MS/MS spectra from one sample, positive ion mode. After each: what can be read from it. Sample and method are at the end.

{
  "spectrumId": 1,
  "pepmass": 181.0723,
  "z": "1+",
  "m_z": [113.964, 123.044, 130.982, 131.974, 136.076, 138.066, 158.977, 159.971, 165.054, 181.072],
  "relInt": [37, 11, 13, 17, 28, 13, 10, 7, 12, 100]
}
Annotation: C7H9N4O2+; most likely C7H8N4O2 as [M+H]+. No structure assigned. Elutes at 0.6 min.

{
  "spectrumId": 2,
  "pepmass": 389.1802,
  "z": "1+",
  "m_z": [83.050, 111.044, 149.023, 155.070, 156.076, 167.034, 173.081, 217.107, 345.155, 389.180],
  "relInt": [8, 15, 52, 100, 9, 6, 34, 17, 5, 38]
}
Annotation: Peaks explained: 217.107 C10H17O5+, 173.081 C8H13O4+, 167.034 C8H7O4+, 149.023 C8H5O3+, 111.044 C6H7O2+, 83.050 C5H7O+. [M+H]+ of C18H28O9; best candidate, uncertain: 1,4,7,14,17-pentaoxacyclotricosane-8,13,18,23-tetrone, O=C1CCCCC(=O)OCCOC(=O)CCCCC(=O)OCCOCCO1. Elutes at 0.5 min.
Possible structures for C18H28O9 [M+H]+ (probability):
65% 1,4,7,14,17-pentaoxacyclotricosane-8,13,18,23-tetrone, O=C1CCCCC(=O)OCCOC(=O)CCCCC(=O)OCCOCCO1
35% something else

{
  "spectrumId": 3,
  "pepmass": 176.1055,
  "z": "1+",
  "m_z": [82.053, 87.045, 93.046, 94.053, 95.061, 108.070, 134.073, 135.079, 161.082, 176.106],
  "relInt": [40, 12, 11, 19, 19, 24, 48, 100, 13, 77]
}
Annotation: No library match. Formula: undetermined. Small ions: 87.045 C4H7O2+. Elutes at 0.1 min.

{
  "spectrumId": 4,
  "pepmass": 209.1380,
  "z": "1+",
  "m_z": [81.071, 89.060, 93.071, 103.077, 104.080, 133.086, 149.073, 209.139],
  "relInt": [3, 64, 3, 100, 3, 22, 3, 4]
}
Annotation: Composition C9H21O5+; not identified further. A better scan would help confirm this. Much of the strong signal is not assigned to this ion. Elutes at 0.1 min.

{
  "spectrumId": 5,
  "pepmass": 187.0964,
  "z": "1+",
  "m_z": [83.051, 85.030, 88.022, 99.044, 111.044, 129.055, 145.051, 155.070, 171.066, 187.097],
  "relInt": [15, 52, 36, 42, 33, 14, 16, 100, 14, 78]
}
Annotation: Reads as inorganic or metal-containing ion. A better scan would help confirm this. Elutes at 0.1 min.

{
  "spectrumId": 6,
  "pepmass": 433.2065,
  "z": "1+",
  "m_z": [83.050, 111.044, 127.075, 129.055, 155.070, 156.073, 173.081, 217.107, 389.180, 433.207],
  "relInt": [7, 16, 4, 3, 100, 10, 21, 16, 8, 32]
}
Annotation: Fragments: 389.180 C18H29O9+, 217.107 C10H17O5+, 173.081 C8H13O4+, 127.075 C7H11O2+, 111.044 C6H7O2+, 83.050 C5H7O+. [M+H]+ of C20H32O10; best candidate, uncertain: 1,4,7,14,17,20-hexaoxacyclohexacosane-8,13,21,26-tetrone, O=C1CCCCC(=O)OCCOCCOC(=O)CCCCC(=O)OCCOCCO1. Likely class: Carboxylic acids and derivatives. Elutes at 0.1 min.
Possible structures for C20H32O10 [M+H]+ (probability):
67% 1,4,7,14,17,20-hexaoxacyclohexacosane-8,13,21,26-tetrone, O=C1CCCCC(=O)OCCOCCOC(=O)CCCCC(=O)OCCOCCO1
33% something else

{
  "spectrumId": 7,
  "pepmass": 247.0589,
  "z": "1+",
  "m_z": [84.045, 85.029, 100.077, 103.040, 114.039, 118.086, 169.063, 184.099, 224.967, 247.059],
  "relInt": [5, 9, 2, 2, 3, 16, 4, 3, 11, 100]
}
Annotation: Best ion formula, uncertain: C9H12KN4O2+. This ion alone may not settle the call. Elutes at 0.5 min.

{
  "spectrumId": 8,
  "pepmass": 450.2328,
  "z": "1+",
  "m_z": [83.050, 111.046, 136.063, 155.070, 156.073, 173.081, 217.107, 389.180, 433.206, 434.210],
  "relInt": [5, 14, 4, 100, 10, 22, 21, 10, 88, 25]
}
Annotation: Assigned ions: 433.206 C20H33O10+, 389.180 C18H29O9+, 217.107 C10H17O5+, 173.081 C8H13O4+. [M+NH4]+ of C20H32O10, probably 1,4,7,14,17,20-hexaoxacyclohexacosane-8,13,21,26-tetrone, O=C1CCCCC(=O)OCCOCCOC(=O)CCCCC(=O)OCCOCCO1. Likely class: Carboxylic acids and derivatives. Elutes at 0.6 min.
Possible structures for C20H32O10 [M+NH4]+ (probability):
74% 1,4,7,14,17,20-hexaoxacyclohexacosane-8,13,21,26-tetrone, O=C1CCCCC(=O)OCCOCCOC(=O)CCCCC(=O)OCCOCCO1
26% something else

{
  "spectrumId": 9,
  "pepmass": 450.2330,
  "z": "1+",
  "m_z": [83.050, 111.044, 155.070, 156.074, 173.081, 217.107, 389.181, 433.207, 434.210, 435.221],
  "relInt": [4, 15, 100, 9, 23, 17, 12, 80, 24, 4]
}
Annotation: [M+NH4]+ of C20H32O10, probably 1,4,7,14,17,20-hexaoxacyclohexacosane-8,13,21,26-tetrone, O=C1CCCCC(=O)OCCOCCOC(=O)CCCCC(=O)OCCOCCO1. Likely class: Carboxylic acids and derivatives. Elutes at 0.3 min.
Possible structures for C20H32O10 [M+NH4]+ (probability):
74% 1,4,7,14,17,20-hexaoxacyclohexacosane-8,13,21,26-tetrone, O=C1CCCCC(=O)OCCOCCOC(=O)CCCCC(=O)OCCOCCO1
26% something else

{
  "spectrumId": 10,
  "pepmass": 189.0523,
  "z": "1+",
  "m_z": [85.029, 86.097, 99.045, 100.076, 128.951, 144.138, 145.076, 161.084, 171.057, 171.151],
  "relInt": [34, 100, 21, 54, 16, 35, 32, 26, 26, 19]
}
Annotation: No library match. Formula: undetermined. Small ions: 100.076 C5H10NO+, 99.045 C5H7O2+, 85.029 C4H5O2+. Elutes at 0.5 min.

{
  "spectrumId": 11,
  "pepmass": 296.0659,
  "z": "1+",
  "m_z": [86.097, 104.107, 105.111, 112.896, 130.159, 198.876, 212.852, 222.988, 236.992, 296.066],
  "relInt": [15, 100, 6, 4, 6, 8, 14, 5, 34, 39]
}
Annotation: [M+K]+ of C8H20NO6P, probably Glycero-3-phosphocholine, C[N+](C)(C)CCOP(=O)([O-])OCC(O)CO. Likely class: Glycerophospholipids. Elutes at 0.3 min.
Possible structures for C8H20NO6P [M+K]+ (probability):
75% Glycero-3-phosphocholine, C[N+](C)(C)CCOP(=O)([O-])OCC(O)CO
25% something else

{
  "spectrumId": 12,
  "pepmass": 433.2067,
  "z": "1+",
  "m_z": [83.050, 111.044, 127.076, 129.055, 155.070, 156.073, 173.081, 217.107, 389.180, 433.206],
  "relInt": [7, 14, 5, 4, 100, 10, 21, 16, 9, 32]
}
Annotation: [M+H]+ of C20H32O10; best candidate, uncertain: 1,4,7,14,17,20-hexaoxacyclohexacosane-8,13,21,26-tetrone, O=C1CCCCC(=O)OCCOCCOC(=O)CCCCC(=O)OCCOCCO1. Likely class: Carboxylic acids and derivatives. Elutes at 0.4 min.
Possible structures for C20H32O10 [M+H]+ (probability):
67% 1,4,7,14,17,20-hexaoxacyclohexacosane-8,13,21,26-tetrone, O=C1CCCCC(=O)OCCOCCOC(=O)CCCCC(=O)OCCOCCO1
33% something else

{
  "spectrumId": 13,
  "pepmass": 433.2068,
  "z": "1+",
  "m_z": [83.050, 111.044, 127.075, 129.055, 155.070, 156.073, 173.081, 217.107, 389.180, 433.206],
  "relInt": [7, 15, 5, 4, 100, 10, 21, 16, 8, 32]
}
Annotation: [M+H]+ of C20H32O10; best candidate, uncertain: 1,4,7,14,17,20-hexaoxacyclohexacosane-8,13,21,26-tetrone, O=C1CCCCC(=O)OCCOCCOC(=O)CCCCC(=O)OCCOCCO1. Likely class: Carboxylic acids and derivatives. Elutes at 0.2 min.
Possible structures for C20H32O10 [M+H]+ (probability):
67% 1,4,7,14,17,20-hexaoxacyclohexacosane-8,13,21,26-tetrone, O=C1CCCCC(=O)OCCOCCOC(=O)CCCCC(=O)OCCOCCO1
33% something else

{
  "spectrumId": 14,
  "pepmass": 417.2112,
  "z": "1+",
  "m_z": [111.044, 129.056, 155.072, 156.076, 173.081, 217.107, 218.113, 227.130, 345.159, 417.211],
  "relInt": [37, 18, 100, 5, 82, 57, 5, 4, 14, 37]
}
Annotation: C20H33O9+; most likely C20H32O9 as [M+H]+. No structure assigned. Elutes at 0.2 min.
Possible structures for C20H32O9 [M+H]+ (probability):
12% O=C1CCCCC(=O)OCCOCCOC(=O)CCCCC(=O)OCCCCO1 (in silico)
3% CC1CCOC(=O)CCCCC(=O)OCCOCCOC(=O)CCCCC(=O)O1 (in silico)
85% something else

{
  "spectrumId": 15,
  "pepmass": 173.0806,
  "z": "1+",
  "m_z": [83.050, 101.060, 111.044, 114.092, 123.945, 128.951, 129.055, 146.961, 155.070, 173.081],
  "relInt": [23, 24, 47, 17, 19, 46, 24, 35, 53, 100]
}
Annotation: Composition C8H13O4+; not identified further. Elutes at 0.6 min.

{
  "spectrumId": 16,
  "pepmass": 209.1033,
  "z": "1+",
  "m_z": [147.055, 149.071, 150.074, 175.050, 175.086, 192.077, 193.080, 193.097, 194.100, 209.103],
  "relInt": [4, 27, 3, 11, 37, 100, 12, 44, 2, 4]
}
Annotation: C9H13N4O2+; most likely C9H12N4O2 as [M+H]+. No structure assigned. Elutes at 0.6 min.
Possible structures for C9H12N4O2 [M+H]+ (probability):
41% [3-(carbamoylamino)-4-methylphenyl]urea, Cc1ccc(NC(N)=O)cc1NC(N)=O
3% [3-(carbamoylamino)-2-methylphenyl]urea, Cc1c(NC(N)=O)cccc1NC(N)=O
56% something else

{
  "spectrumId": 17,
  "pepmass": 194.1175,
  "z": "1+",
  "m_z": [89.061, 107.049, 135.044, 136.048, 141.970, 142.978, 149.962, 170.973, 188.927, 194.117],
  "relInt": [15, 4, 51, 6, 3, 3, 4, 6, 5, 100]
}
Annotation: Composition C11H16NO2+; not identified further. A better scan would help confirm this. Elutes at 0.2 min.

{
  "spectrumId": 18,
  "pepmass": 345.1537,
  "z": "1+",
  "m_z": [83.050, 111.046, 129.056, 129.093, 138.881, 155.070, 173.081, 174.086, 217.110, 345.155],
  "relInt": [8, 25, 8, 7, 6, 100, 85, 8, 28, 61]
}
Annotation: Best ion formula, uncertain: C16H25O8+. May be an in-source fragment. Elutes at 0.1 min.

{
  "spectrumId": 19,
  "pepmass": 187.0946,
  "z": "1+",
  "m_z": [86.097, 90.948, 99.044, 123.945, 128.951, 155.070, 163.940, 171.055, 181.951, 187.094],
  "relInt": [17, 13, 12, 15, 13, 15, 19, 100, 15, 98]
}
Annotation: Reads as inorganic or metal-containing ion. A better scan would help confirm this. Elutes at 0.6 min.

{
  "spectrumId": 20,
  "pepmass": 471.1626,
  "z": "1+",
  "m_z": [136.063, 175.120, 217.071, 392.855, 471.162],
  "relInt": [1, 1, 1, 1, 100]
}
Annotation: Composition C20H32KO10+; not identified further. This ion alone may not settle the call. Elutes at 0.6 min.

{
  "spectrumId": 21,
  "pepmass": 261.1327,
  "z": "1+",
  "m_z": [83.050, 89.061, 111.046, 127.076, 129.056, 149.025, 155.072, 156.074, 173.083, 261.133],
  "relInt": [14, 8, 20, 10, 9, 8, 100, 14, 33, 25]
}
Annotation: Likely magnesium adduct ion: MgC12H19N3O2+. Elutes at 0.1 min.

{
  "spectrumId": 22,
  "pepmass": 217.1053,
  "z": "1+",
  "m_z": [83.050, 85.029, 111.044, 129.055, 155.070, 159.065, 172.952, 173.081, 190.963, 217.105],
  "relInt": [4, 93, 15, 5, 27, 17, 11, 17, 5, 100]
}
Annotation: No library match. Formula: undetermined. Small ions: 111.044 C6H7O2+. Elutes at 0.5 min.

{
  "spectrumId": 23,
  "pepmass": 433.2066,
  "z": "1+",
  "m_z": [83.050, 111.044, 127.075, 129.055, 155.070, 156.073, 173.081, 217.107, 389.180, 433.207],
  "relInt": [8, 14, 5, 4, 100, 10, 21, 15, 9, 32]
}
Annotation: [M+H]+ of C20H32O10; best candidate, uncertain: 1,4,7,14,17,20-hexaoxacyclohexacosane-8,13,21,26-tetrone, O=C1CCCCC(=O)OCCOCCOC(=O)CCCCC(=O)OCCOCCO1. Likely class: Carboxylic acids and derivatives. Elutes at 0.6 min.
Possible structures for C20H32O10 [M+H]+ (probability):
67% 1,4,7,14,17,20-hexaoxacyclohexacosane-8,13,21,26-tetrone, O=C1CCCCC(=O)OCCOCCOC(=O)CCCCC(=O)OCCOCCO1
33% something else

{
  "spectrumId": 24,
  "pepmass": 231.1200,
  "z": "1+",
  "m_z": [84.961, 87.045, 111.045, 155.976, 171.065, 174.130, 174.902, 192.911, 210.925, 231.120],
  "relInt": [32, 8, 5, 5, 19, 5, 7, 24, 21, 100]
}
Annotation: Best ion formula, uncertain: C9H20NaO5+. A better scan would help confirm this. Elutes at 0.2 min.

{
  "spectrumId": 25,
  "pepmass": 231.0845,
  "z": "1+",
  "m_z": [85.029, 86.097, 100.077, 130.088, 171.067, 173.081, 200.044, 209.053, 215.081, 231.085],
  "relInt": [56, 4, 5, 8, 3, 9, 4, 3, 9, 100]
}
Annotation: Best ion formula, uncertain: C9H12N4NaO2+. This ion alone may not settle the call. Elutes at 0.5 min.

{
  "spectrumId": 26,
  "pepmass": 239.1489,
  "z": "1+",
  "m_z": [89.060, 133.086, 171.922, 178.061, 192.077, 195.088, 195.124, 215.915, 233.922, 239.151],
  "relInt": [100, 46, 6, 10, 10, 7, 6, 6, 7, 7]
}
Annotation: Fragment formulas: 195.124 C8H19O5+, 89.060 C4H9O2+. [M+H]+ of C10H22O6; a weak lead is pentaethylene glycol, OCCOCCOCCOCCOCCO or something close to it. Likely class: Organooxygen compounds. Elutes at 0.7 min.
Possible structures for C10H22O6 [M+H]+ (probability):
48% pentaethylene glycol, OCCOCCOCCOCCOCCO
52% something else

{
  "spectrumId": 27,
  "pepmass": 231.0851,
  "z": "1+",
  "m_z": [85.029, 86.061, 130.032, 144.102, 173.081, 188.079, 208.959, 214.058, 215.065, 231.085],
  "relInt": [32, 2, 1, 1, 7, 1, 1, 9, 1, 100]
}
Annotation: C9H12N4NaO2+; most likely C9H12N4O2 as [M+Na]+. No structure assigned. A better scan would help confirm this. Elutes at 0.7 min.

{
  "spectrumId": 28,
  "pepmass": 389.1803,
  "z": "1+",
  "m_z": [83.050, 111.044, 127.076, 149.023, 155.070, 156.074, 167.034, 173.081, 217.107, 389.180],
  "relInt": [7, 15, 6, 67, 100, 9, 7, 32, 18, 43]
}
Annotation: [M+H]+ of C18H28O9; best candidate, uncertain: 1,4,7,14,17-pentaoxacyclotricosane-8,13,18,23-tetrone, O=C1CCCCC(=O)OCCOC(=O)CCCCC(=O)OCCOCCO1. Elutes at 0.2 min.
Possible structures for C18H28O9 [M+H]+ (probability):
65% 1,4,7,14,17-pentaoxacyclotricosane-8,13,18,23-tetrone, O=C1CCCCC(=O)OCCOC(=O)CCCCC(=O)OCCOCCO1
35% something else

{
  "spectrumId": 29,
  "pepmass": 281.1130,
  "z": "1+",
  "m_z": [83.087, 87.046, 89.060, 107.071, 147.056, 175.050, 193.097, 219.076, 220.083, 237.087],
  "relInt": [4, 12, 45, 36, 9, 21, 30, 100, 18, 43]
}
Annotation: Best ion formula, uncertain: C13H17N2O5+. A better scan would help confirm this. Elutes at 0.2 min.
Possible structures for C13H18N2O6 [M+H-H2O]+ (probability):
21% Cc1ccc(NC(=O)OCCO)cc1NC(=O)OCCO
79% something else

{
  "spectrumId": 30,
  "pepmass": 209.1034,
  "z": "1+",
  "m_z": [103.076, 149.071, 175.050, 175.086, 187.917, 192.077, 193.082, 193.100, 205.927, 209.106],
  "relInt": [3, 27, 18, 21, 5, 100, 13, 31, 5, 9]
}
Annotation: C9H13N4O2+; most likely C9H12N4O2 as [M+H]+. No structure assigned. Elutes at 0.5 min.
Possible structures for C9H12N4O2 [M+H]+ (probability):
41% [3-(carbamoylamino)-4-methylphenyl]urea, Cc1ccc(NC(N)=O)cc1NC(N)=O
3% [3-(carbamoylamino)-2-methylphenyl]urea, Cc1c(NC(N)=O)cccc1NC(N)=O
56% something else

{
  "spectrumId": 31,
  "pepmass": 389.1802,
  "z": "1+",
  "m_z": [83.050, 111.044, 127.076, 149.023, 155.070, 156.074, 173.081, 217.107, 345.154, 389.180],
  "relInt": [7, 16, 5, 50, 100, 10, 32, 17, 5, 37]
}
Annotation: Fragments: 173.081 C8H13O4+, 149.023 C8H5O3+. [M+H]+ of C18H28O9; best candidate, uncertain: 1,4,7,14,17-pentaoxacyclotricosane-8,13,18,23-tetrone, O=C1CCCCC(=O)OCCOC(=O)CCCCC(=O)OCCOCCO1. Elutes at 0.1 min.
Possible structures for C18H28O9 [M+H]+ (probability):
65% 1,4,7,14,17-pentaoxacyclotricosane-8,13,18,23-tetrone, O=C1CCCCC(=O)OCCOC(=O)CCCCC(=O)OCCOCCO1
35% something else

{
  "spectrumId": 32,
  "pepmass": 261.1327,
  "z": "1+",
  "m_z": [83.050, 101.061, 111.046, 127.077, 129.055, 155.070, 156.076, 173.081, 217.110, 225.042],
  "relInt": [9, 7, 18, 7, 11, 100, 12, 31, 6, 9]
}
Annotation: Likely magnesium adduct ion: MgC12H19N3O2+. Elutes at 0.1 min.

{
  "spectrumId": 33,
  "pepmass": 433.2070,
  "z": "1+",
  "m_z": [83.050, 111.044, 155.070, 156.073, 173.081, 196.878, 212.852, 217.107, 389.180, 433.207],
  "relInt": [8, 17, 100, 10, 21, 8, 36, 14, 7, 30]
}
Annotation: [M+H]+ of C20H32O10; best candidate, uncertain: 1,4,7,14,17,20-hexaoxacyclohexacosane-8,13,21,26-tetrone, O=C1CCCCC(=O)OCCOCCOC(=O)CCCCC(=O)OCCOCCO1. Likely class: Carboxylic acids and derivatives. Elutes at 0.3 min.
Possible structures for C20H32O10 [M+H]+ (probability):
64% 1,4,7,14,17,20-hexaoxacyclohexacosane-8,13,21,26-tetrone, O=C1CCCCC(=O)OCCOCCOC(=O)CCCCC(=O)OCCOCCO1
36% something else

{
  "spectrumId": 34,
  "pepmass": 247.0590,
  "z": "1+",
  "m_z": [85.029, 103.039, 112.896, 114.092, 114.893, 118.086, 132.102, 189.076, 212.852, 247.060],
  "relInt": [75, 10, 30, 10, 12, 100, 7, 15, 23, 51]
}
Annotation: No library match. Ranked ion formulas (unconfirmed): C7H12N4O4P+ (score 0.14, explains 54%). Small ions: 118.086 C5H12NO2+, 114.092 C6H12NO+, 85.029 C4H5O2+. Elutes at 0.3 min.

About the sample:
Source: Homo sapiens
Acquired on: Q Exactive
Study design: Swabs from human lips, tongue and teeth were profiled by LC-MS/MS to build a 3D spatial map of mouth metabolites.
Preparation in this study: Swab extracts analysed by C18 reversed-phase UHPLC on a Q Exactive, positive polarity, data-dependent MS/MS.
Material: mouth swab
Method: C18 RP-UHPLC, Q Exactive, positive mode
Study: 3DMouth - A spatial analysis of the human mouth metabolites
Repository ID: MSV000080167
